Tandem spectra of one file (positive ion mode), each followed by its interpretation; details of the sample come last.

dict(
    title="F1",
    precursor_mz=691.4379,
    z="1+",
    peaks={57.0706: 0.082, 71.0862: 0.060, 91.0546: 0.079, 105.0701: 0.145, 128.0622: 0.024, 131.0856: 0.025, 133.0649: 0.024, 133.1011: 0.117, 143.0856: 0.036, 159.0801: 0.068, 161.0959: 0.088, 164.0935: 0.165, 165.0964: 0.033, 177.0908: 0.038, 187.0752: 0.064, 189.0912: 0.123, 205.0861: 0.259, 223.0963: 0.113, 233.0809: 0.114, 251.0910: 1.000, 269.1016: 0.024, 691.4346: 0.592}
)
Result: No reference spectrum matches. Formula candidates: C46H59O5+, score 0.19. Fragments with one fitting formula: 133.1011 C10H13+, 105.0701 C8H9+, 91.0546 C7H7+, 71.0862 C5H11+, 57.0706 C4H9+. tR 575 s.

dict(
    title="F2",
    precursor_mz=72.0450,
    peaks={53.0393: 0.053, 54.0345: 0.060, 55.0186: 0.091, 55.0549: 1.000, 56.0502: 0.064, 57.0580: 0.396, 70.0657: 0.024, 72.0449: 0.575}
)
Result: Composition C3H6NO+; not identified further. A better scan would help confirm this. tR 577 s.

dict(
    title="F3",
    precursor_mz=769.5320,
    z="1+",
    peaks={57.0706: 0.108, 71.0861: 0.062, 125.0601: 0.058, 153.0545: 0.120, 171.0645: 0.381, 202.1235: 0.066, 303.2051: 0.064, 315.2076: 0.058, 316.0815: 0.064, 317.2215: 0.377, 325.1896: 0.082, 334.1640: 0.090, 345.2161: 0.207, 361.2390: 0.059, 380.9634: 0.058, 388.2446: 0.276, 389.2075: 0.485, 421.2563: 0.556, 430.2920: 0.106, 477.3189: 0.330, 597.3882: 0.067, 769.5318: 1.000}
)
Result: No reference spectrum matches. Formula: undetermined. Fragments with one fitting formula: 71.0861 C5H11+, 57.0706 C4H9+. tR 578 s.

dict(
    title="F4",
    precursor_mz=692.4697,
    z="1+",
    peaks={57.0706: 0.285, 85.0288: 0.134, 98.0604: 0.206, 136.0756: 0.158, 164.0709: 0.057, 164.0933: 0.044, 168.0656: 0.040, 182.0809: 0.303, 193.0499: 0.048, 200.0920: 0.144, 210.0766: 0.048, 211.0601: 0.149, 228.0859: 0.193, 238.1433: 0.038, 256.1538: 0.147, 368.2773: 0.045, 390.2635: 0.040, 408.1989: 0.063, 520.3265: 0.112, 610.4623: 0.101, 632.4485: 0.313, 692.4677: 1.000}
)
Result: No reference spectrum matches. Formula: undetermined. Neutral losses: C2H4O2 to 632.4485. Fragments with one fitting formula: 85.0288 C4H5O2+, 57.0706 C4H9+. tR 578 s.

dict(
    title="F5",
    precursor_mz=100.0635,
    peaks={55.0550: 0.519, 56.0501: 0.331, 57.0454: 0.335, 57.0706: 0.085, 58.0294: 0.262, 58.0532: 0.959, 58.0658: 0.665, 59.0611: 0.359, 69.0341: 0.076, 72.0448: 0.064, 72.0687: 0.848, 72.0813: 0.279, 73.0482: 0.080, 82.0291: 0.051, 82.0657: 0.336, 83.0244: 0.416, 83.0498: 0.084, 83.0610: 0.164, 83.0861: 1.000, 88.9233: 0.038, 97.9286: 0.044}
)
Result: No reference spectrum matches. Formula: undetermined. Neutral losses: CO to 72.0687, C2H2O to 58.0532. Fragments with one fitting formula: 83.0610 C4H7N2+, 72.0448 C3H6NO+, 59.0611 C2H7N2+, 58.0658 C3H8N+, 58.0294 C2H4NO+, 57.0454 C2H5N2+, 56.0501 C3H6N+, 55.0550 C4H7+. tR 581 s.

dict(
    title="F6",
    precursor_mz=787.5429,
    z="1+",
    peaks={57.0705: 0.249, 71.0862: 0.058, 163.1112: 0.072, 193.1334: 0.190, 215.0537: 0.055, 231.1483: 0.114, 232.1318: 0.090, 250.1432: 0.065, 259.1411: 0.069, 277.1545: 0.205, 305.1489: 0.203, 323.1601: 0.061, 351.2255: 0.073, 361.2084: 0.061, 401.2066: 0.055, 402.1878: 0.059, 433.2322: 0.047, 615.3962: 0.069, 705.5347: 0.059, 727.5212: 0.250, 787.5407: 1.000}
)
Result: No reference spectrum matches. Formula: undetermined. Neutral losses: C2H4O2 to 727.5212. Fragments with one fitting formula: 71.0862 C5H11+, 57.0705 C4H9+. tR 581 s.

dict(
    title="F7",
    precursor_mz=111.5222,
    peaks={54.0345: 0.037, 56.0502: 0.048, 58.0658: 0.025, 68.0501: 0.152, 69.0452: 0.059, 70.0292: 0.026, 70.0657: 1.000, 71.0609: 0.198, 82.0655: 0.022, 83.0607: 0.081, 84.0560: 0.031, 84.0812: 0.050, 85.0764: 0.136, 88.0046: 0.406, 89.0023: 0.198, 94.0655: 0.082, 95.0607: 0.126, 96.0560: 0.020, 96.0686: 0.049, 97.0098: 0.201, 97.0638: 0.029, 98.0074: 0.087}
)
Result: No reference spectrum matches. Formula: undetermined. tR 582 s.

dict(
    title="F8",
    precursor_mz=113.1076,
    peaks={54.0345: (0.163, "C3H4N+ loss of C3H9N"), 56.0502: 0.017, 58.0658: 0.033, 59.0498: 0.016, 59.0608: 0.011, 60.0451: 0.045, 68.0500: 0.035, 69.0341: 0.018, 70.0293: 0.022, 70.0657: (0.064, "C4H8N+ loss of C2H5N"), 71.0610: 0.019, 72.0450: 0.022, 72.0814: 0.013, 83.0608: (1.000, "C4H7N2+ loss of C2H6"), 86.0605: 0.109, 90.0010: 0.020, 95.0607: 0.095, 96.0083: 0.013, 96.0812: (0.044, "C6H10N+ loss of NH3"), 99.0063: 0.012, 113.1074: (0.066, "C6H13N2+ (precursor)")}
)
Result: Ion C6H13N2+, likely [M+H]+ of C6H12N2; structure open. Confidence 0.86. tR 583 s.

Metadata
MS platform: Q Exactive Plus
Study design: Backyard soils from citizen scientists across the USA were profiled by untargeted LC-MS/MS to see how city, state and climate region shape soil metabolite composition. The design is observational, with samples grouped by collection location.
This injection: material: backyard soil; extract: methanol/dichloromethane/ethyl acetate/acetonitrile 1:1:1:1; setting: city: McLoud; method: C18 reverse phase, positive mode, Q Exactive Plus; state: OK
Project: Universtiy of Oklahoma USA soils 2019
Accession: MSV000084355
